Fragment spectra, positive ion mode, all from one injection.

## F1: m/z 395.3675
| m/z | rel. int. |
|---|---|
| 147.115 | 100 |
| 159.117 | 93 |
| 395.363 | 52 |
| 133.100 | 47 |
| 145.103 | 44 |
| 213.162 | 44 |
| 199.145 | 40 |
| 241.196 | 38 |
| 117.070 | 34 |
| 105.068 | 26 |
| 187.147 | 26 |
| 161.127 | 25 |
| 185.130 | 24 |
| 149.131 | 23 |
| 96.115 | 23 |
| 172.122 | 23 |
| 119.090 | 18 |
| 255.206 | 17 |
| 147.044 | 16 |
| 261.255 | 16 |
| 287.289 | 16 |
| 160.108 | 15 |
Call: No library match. Formula: undetermined. Small ions: 159.117 C12H15+, 117.070 C9H9+. It comes off at 7.3 min.

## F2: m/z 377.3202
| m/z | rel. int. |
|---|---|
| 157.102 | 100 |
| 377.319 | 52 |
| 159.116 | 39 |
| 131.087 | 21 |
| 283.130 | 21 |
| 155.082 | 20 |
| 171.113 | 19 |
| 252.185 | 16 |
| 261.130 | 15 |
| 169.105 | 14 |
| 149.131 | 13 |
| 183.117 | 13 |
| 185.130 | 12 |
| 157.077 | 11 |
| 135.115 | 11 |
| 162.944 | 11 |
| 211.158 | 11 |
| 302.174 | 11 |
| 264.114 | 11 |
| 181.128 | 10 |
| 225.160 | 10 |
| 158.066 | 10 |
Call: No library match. Tentative formulas, best first: C28H41+ (score 0.41, explains 34%). Small ions: 157.102 C12H13+. It comes off at 7.0 min.

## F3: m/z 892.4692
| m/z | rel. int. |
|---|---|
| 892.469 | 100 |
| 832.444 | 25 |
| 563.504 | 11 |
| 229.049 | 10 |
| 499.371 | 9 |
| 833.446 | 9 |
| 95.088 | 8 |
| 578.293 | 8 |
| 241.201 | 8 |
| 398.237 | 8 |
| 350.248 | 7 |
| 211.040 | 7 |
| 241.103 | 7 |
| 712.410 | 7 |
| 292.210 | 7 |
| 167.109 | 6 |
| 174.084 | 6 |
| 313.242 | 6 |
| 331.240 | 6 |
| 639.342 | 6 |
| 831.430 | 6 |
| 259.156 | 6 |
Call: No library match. Formula: undetermined. Losses from the precursor: C2H4O2 to 832.444, C6H12O6 to 712.410. It comes off at 7.1 min.

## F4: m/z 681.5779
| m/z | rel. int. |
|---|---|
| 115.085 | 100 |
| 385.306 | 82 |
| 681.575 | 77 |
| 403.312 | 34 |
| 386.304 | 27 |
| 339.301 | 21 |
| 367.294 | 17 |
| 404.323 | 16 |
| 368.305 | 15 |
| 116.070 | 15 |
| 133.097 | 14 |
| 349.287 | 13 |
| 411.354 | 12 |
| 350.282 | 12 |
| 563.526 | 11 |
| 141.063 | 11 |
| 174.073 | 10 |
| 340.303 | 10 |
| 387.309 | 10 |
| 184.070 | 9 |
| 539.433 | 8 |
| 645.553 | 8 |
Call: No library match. Formula: undetermined. Small ions: 116.070 C5H10NO2+, 115.085 C5H11N2O+. It comes off at 7.2 min.

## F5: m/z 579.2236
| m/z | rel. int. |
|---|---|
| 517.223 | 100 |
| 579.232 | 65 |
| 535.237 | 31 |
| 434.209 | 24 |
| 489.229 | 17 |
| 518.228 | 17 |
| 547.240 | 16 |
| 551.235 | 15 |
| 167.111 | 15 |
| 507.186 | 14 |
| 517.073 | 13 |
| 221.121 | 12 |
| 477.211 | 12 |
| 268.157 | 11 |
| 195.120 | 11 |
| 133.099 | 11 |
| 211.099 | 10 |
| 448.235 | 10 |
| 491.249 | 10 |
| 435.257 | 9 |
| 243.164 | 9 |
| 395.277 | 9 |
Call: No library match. Tentative formulas, best first: C27H33F2N4O8+ (score 0.15, explains 91%). Losses from the precursor: CO2 to 535.237. It comes off at 7.2 min.

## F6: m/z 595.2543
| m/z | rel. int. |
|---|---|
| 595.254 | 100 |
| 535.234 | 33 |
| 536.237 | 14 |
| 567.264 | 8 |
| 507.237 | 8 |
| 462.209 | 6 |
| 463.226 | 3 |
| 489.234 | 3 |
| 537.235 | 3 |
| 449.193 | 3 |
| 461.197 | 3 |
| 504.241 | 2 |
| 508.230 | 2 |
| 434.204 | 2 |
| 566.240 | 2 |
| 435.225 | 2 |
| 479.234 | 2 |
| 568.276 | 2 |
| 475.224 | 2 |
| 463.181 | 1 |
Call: C34H35N4O6+; most likely C34H34N4O6 as [M+H]+. No structure assigned. This scan alone may not settle the call. Estimated probability 0.76. It comes off at 7.0 min.
Annotated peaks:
595.254 precursor
567.264 C33H35N4O5+
537.235 C33H33N2O5+
535.234 C32H31N4O4+
507.237 C31H31N4O3+
479.234 C31H31N2O3+
463.181 C33H23N2O+
462.209 C31H28NO3+
434.204 C25H28N3O4+

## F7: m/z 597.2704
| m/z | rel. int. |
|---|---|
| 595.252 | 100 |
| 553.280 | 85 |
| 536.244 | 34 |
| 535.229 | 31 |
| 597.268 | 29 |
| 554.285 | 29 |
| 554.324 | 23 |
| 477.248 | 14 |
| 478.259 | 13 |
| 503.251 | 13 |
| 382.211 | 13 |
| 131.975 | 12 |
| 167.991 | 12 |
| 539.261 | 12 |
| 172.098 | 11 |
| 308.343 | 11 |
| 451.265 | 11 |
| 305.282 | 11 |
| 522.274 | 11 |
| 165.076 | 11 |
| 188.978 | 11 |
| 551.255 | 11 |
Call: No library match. Formula: undetermined. Losses from the precursor: CO2 to 553.280. It comes off at 7.0 min.

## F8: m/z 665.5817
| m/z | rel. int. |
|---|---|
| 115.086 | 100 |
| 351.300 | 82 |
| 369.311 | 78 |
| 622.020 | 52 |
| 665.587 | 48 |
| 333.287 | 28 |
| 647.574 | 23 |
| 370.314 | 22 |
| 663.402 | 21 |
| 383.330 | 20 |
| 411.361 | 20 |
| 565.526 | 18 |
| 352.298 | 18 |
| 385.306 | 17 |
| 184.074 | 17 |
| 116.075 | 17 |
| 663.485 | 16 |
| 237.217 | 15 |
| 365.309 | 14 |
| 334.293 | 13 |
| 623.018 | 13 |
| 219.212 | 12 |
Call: Best ion formula, uncertain: C40H77N2O5+. Estimated probability 0.84. It comes off at 7.1 min.
Annotated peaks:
665.587 precursor
647.574 C40H75N2O4+
565.526 C35H69N2O3+
411.361 C24H47N2O3+
385.306 C21H41N2O4+
369.311 C21H41N2O3+
352.298 C25H38N+
351.300 C21H39N2O2+
219.212 C16H27+
115.086 C5H11N2O+
Possible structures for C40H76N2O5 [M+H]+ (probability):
CCCCCCCCCCCCCC(CC(=O)NC(CCCN)C(=O)O)OC(=O)CCCCCCCCCC1CC1CCCCCC 15%
CCCCCCCCCC=CCCCCCCCC(=O)OC(CCCCCCCC)CCCCCCC(=O)NC(CCCN)C(=O)O 13%
CCCCCCCCC=CCCCCCCCC(=O)OC(CCCCCCCC)CCCCCCCC(=O)NC(CCCN)C(=O)O 3%
other 69%

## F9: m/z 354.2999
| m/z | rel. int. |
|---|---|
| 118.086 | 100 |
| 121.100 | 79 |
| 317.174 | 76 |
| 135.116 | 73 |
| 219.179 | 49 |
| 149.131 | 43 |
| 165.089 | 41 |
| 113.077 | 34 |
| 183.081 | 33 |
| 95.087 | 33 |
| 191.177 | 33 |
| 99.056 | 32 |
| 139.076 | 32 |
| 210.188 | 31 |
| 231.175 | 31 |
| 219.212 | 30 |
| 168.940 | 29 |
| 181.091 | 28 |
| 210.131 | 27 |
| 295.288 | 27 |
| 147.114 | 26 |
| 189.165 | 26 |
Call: The ion is C21H40NO3+. Much of the strong signal is not assigned to this ion. It comes off at 7.1 min.

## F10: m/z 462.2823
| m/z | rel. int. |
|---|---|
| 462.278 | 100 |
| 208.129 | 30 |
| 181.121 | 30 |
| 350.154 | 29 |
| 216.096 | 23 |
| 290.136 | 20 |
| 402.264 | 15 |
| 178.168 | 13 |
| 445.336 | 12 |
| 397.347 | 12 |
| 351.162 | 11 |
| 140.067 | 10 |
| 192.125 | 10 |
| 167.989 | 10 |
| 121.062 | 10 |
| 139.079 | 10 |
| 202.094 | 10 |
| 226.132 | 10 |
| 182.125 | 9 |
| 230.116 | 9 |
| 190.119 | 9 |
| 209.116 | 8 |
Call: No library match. Formula: undetermined. Losses from the precursor: C2H4O2 to 402.264. It comes off at 6.9 min.

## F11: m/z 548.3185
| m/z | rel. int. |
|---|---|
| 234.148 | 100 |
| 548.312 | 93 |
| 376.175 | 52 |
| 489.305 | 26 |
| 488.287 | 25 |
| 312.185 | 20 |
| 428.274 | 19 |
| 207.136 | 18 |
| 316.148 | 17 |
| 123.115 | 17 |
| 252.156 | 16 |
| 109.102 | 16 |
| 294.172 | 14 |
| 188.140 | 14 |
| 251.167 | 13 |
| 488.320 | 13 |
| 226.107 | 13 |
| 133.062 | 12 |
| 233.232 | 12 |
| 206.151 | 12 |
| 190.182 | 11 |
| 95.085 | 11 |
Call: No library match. Formula: undetermined. Small ions: 109.102 C8H13+. It comes off at 7.0 min.

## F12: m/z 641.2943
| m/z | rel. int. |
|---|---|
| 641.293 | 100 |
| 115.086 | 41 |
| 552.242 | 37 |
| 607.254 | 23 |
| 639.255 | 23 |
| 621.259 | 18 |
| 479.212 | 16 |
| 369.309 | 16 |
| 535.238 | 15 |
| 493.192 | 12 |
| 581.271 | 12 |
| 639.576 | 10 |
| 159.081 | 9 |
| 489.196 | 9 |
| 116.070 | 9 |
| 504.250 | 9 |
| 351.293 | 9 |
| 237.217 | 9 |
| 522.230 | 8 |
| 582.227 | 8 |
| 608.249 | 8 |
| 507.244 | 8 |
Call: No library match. Formula: undetermined. Losses from the precursor: C2H4O2 to 581.271. Small ions: 116.070 C5H10NO2+, 115.086 C5H11N2O+. It comes off at 7.2 min.

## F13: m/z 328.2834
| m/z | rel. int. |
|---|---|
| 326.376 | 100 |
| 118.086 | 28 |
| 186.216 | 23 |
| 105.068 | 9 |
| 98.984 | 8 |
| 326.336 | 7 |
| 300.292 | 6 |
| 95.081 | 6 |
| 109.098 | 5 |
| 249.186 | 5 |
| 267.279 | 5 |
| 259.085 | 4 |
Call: The ion is C19H38NO3+. This scan alone may not settle the call. Much of the strong signal is not assigned to this ion. It comes off at 6.9 min.

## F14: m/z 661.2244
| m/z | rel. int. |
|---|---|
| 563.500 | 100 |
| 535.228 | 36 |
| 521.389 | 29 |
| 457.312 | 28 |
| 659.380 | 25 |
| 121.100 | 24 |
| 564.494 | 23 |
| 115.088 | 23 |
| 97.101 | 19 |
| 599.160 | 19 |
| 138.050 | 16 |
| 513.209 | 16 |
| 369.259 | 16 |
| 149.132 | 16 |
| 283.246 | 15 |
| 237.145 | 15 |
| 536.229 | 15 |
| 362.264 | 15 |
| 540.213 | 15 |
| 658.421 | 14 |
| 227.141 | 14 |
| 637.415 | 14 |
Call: Best ion formula, uncertain: C35H34N4NaO8+. This ion alone may not settle the call. It comes off at 6.8 min.

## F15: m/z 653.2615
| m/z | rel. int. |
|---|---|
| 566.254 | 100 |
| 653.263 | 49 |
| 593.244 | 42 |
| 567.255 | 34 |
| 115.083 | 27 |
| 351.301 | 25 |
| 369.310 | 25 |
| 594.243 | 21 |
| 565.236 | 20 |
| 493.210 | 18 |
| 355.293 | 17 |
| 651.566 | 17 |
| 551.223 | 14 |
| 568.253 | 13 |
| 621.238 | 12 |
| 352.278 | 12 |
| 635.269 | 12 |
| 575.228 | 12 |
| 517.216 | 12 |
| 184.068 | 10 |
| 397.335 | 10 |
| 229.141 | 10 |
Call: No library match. Formula: undetermined. Losses from the precursor: CH4O to 621.238, C2H4O2 to 593.244. It comes off at 7.1 min.

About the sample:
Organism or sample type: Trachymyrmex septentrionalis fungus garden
Instrument: maXis
Method: reverse phase C18, ESI positive, maXis Q-TOF
Extract: dichloromethane-methanol 2:1
Latitude and longitude as deposited: 34.92 N, 79.35 W
Material: fungus garden
Title: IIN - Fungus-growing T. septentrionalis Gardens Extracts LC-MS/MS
